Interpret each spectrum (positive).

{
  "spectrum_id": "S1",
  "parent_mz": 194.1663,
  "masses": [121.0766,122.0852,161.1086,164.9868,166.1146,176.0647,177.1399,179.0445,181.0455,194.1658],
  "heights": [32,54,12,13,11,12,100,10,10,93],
  "assignment": ["C7H9N2+ loss of C4H11N","","","","","","C11H17N2+ loss of NH3","","","C11H20N3+ (precursor)"]
}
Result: Tentative composition C11H20N3+. RT 90 s.

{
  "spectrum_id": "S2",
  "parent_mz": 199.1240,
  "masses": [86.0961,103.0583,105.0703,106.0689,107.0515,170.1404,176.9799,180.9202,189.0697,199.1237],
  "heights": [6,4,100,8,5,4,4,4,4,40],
  "assignment": ["","","C8H9+ loss of C5H6N2","","","","","","","C13H15N2+ (precursor)"]
}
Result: Ion C13H15N2+, likely [M+H]+ of C13H14N2; structure open. RT 90 s.
Candidates, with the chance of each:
- 1-[(3-methylphenyl)methyl]pyridin-1-ium-2-amine, Cc1cccc(C[n+]2ccccc2N)c1 as [M]+, p=13%
- 1-[(3-methylphenyl)methyl]pyridin-4-imine, Cc1cccc(Cn2ccc(=N)cc2)c1 as [M+H]+, p=11%
- 1-[(2-methylphenyl)methyl]pyridin-4-imine, Cc1ccccc1Cn1ccc(=N)cc1 as [M+H]+, p=9%
- none of these, p=67%

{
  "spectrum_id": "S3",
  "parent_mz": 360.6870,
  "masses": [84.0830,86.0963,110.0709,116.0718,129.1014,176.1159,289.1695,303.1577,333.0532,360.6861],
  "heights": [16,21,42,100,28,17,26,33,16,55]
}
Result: By mass alone: 116.0718 C5H10NO2+, 86.0963 C5H12N+. Possible markers: 86.0963 (leucine or isoleucine immonium). RT 91 s.

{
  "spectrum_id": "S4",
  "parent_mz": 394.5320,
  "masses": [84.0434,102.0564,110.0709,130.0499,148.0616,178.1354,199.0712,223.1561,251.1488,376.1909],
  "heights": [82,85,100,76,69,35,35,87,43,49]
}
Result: Unassigned. RT 94 s.

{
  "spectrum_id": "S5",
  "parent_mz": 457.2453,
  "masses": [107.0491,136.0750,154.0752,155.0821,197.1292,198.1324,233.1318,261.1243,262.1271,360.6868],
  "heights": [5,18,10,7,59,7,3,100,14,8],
  "assignment": ["C7H7O+","C8H10NO+","","C7H11N2O2+","C10H17N2O2+","","","","",""]
}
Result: Tentatively Mabetailiamide, CC(C)C1NC(=O)C2CCCN2C(=O)C(Cc2ccc(O)cc2)NC(=O)C2CCCN2C1=O or a related isomer (C24H32N4O5, [M+H]+). Likely class: Carboxylic acids and derivatives. RT 98 s.
Candidates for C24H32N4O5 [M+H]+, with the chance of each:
- Mabetailiamide, CC(C)C1NC(=O)C2CCCN2C(=O)C(Cc2ccc(O)cc2)NC(=O)C2CCCN2C1=O, p=59%
- none of these, p=41%

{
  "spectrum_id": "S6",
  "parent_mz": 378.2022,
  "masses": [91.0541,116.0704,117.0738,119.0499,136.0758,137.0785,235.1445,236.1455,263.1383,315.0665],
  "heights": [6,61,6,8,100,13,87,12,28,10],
  "assignment": ["C7H7+","C5H10NO2+","","C8H7O+","C8H10NO+","","C13H19N2O2+","","C14H19N2O3+",""]
}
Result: Tentatively Tyr-Val-Pro, CC(C)C(NC(=O)C(N)Cc1ccc(O)cc1)C(=O)N1CCCC1C(=O)O or a related isomer (C19H27N3O5, [M+H]+). Likely class: Carboxylic acids and derivatives. RT 103 s.
Candidates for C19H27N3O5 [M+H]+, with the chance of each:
- Val-Tyr-Pro, CC(C)C(N)C(=O)NC(Cc1ccc(O)cc1)C(=O)N1CCCC1C(=O)O, p=27%
- Tyr-Val-Pro, CC(C)C(NC(=O)C(N)Cc1ccc(O)cc1)C(=O)N1CCCC1C(=O)O, p=20%
- none of these, p=53%

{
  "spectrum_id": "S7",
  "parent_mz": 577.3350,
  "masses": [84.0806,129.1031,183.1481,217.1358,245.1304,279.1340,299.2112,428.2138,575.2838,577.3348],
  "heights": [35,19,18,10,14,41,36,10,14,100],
  "assignment": ["C5H10N+","C6H13N2O+","C10H19N2O+","","","","C19H27N2O+","","","C28H45N6O7+ (precursor)"]
}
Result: Ion C28H45N6O7+, likely [M+H]+ of C28H44N6O7; structure open. RT 104 s.

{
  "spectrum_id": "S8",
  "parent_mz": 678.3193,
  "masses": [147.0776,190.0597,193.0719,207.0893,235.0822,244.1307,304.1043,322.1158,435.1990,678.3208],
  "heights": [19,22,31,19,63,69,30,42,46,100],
  "assignment": ["C5H11N2O3+","","","C14H11N2+","","","","","","C29H44N9O10+ (precursor)"]
}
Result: Tentative composition C29H44N9O10+. RT 105 s.

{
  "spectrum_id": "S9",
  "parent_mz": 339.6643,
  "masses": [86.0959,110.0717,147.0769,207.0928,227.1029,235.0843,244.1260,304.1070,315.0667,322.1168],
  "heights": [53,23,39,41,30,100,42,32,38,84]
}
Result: By mass alone: 86.0959 C5H12N+. Possible markers: 86.0959 (leucine or isoleucine immonium). RT 107 s.

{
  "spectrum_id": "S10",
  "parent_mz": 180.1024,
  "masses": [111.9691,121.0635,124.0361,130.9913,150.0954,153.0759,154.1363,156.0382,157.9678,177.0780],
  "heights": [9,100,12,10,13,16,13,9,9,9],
  "assignment": ["","C8H9O+ loss of C2H5NO","","","","","","","",""]
}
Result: Tentative composition C10H14NO2+. RT 108 s.

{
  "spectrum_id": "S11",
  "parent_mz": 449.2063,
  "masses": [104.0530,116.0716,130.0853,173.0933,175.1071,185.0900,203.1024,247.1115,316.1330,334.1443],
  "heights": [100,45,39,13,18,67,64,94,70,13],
  "assignment": ["C4H10NS+","C5H10NO2+","C6H12NO2+","C7H13N2O3+","C7H15N2O3+","C8H13N2O3+","C8H15N2O4+","C10H19N2O3S+","C13H22N3O4S+","C13H24N3O5S+"]
}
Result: [M+H]+ of C18H32N4O7S; probably CSCCC(NC(=O)C(NC(=O)C(N)C(C)O)C(C)O)C(=O)N1CCCC1C(=O)O or a near isomer. Likely class: Carboxylic acids and derivatives. RT 109 s.
Candidates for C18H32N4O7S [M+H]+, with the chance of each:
- CSCCC(NC(=O)C(NC(=O)C(N)C(C)O)C(C)O)C(=O)N1CCCC1C(=O)O, p=78%
- none of these, p=22%

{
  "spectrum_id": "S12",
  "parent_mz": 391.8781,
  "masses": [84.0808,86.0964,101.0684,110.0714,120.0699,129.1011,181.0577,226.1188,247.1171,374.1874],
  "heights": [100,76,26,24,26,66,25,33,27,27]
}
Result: By mass alone: 86.0964 C5H12N+, 84.0808 C5H10N+. Possible markers: 86.0964 (leucine or isoleucine immonium), 84.0808 (lysine or pipecolate immonium). RT 111 s.

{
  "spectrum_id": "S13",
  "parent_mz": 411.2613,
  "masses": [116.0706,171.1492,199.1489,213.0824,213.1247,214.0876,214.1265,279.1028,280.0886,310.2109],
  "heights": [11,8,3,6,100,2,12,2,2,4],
  "assignment": ["C5H10NO2+","C9H19N2O+","","","","","","","","C16H28N3O3+"]
}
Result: [M+H]+ of C20H34N4O5; probably CC(C)C(N)C(=O)NC(C(=O)N1CCCC1C(=O)N1CCCC1C(=O)O)C(C)C or a near isomer. Likely class: Polypeptides. RT 111 s.
Candidates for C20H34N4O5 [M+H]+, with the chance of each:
- CC(C)C(N)C(=O)NC(C(=O)N1CCCC1C(=O)N1CCCC1C(=O)O)C(C)C, p=75%
- none of these, p=25%

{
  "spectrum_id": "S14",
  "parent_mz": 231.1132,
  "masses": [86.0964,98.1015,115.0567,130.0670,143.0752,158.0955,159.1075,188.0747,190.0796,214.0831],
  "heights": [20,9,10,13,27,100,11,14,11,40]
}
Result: Ion C13H15N2O2+, likely [M+H]+ of C13H14N2O2; structure open. RT 113 s.

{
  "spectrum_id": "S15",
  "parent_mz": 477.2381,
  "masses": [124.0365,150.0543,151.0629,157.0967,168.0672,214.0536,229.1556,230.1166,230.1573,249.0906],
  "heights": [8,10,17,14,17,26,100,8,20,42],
  "assignment": ["","C8H8NO2+","","C7H13N2O2+","","C9H12NO3S+","C11H21N2O3+","C14H16NO2+","",""]
}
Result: Ion C20H37N4O7S+, likely [M+H]+ of C20H36N4O7S; structure open. Likely class: Polypeptides. RT 114 s.
Candidates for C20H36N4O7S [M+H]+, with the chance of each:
- CCC(C)C(NC(=O)C1CCCN1C(=O)C(CCS(C)=O)NC(=O)C(N)C(C)O)C(=O)O (in silico), p=8%
- CC(C)CC(NC(=O)C1CCCN1C(=O)C(CCS(C)=O)NC(=O)C(N)C(C)O)C(=O)O (in silico), p=3%
- none of these, p=89%

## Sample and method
Study organism: Escherichia coli
MS platform: maXis 4G
Medium: tryptic soy broth
Material: culture supernatant
Extract: solid-phase extraction, methanol eluate
Study: AMG Bloom Attack
